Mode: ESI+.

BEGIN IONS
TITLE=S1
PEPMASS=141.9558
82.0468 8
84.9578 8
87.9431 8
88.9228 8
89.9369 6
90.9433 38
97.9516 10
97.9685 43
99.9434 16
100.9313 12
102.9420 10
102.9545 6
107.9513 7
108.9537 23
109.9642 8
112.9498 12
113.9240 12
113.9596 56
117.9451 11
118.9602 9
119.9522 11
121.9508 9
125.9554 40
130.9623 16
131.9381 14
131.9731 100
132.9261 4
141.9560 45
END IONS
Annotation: Likely inorganic or metal-containing ion. This scan alone may not settle the call. RT = 10.0 min

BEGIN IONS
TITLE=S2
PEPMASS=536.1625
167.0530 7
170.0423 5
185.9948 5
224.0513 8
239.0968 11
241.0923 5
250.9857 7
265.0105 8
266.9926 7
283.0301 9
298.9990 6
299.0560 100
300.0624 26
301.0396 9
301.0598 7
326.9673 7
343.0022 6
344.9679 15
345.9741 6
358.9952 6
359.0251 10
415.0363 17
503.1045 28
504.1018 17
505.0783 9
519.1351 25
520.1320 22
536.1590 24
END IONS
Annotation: Likely siloxane background ion. This scan alone may not settle the call. RT = 9.6 min

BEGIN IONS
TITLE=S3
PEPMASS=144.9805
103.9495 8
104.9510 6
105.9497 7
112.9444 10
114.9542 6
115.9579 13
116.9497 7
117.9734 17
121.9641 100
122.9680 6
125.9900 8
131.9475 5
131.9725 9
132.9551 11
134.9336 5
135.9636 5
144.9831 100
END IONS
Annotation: Reads as iron adduct ion (FeC3H7NO2+). This scan alone may not settle the call. RT = 9.9 min

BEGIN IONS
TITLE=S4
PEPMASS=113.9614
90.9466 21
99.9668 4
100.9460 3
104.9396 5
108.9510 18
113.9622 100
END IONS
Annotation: Likely inorganic or metal-containing ion. This scan alone may not settle the call. RT = 10.0 min

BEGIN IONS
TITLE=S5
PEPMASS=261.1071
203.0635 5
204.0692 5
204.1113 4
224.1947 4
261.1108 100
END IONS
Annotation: Composition C13H18NaO4+; not identified further. This ion alone may not settle the call. RT = 9.8 min

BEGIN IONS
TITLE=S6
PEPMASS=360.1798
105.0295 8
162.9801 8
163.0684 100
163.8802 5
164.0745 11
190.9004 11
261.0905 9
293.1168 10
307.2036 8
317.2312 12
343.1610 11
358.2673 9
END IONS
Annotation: Tentative composition C20H26NO5+. This scan alone may not settle the call. Much of the strong signal is not assigned to this ion. RT = 9.7 min

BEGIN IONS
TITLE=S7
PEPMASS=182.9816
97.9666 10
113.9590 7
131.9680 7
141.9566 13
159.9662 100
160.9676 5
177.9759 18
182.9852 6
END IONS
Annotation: Likely inorganic or metal-containing ion. RT = 10.0 min

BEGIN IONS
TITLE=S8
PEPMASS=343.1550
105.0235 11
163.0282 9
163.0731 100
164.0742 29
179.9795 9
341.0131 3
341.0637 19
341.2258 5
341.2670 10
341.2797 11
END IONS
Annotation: Composition C20H23O5+; not identified further. This scan alone may not settle the call. Much of the strong signal is not assigned to this ion. RT = 9.4 min

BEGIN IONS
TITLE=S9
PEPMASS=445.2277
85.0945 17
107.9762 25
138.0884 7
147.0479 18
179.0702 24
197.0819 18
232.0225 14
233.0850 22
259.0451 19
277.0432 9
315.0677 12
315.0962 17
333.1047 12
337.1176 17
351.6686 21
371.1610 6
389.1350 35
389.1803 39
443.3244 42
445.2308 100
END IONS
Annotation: Tentative composition C20H39NaO7P+. This scan alone may not settle the call. Much of the strong signal is not assigned to this ion. RT = 9.7 min

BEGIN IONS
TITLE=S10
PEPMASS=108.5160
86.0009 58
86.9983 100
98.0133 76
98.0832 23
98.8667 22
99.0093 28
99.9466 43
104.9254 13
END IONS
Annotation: Likely inorganic or metal-containing ion. This scan alone may not settle the call. RT = 10.0 min

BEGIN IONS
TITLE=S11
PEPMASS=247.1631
124.0147 10
124.0857 100 C6H10N3+
124.1650 4
125.0858 11
125.9677 11
157.8768 12
160.9578 9
189.1123 10 C10H13N4+ loss of C2H6N2
190.1183 9
215.0115 9
222.9047 9
226.8996 6
228.9222 8
230.1465 14
230.8390 6
235.8847 5
238.8961 7
243.0183 10
244.8938 6
END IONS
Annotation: Composition C12H19N6+; not identified further. This scan alone may not settle the call. RT = 10.0 min

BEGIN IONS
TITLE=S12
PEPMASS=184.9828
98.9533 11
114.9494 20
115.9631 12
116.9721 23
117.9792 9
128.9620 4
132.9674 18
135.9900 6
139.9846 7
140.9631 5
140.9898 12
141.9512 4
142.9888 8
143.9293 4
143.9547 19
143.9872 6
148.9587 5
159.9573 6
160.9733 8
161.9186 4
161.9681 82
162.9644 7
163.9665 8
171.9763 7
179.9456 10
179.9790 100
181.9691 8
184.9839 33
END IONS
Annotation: Likely inorganic or metal-containing ion. This scan alone may not settle the call. RT = 10.0 min

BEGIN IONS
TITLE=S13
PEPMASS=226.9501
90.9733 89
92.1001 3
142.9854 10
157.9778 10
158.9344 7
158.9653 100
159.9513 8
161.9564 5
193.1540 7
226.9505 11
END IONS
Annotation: Likely inorganic or metal-containing ion. RT = 9.9 min

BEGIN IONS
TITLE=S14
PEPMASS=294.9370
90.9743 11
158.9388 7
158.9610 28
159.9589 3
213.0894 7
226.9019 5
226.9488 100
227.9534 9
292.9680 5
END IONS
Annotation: Reads as salt cluster ion (C4O4F6Na3+). RT = 9.9 min

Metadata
Instrument: maXis
Sample: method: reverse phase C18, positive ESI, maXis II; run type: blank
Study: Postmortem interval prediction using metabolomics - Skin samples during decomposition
